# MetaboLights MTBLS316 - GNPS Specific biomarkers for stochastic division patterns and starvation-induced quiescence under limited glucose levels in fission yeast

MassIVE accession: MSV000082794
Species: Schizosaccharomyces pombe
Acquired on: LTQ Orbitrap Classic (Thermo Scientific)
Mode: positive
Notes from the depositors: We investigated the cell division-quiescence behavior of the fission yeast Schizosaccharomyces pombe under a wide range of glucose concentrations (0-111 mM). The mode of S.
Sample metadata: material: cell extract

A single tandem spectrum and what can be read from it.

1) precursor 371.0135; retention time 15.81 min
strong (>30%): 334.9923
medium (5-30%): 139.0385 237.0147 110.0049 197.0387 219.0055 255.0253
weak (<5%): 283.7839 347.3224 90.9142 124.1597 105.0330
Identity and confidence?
[M+H]+ of C7H16O13P2; best candidate, uncertain: sedoheptulose 1,7-bisphosphate, O=C(COP(=O)(O)O)C(O)C(O)C(O)C(O)COP(=O)(O)O.
Annotated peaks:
  334.9923 C7H13O11P2+ (2 H2O lost)
  139.0385 C7H7O3+
Chance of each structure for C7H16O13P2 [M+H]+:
  sedoheptulose 1,7-bisphosphate, O=C(COP(=O)(O)O)C(O)C(O)C(O)C(O)COP(=O)(O)O (51%)
  other (49%)
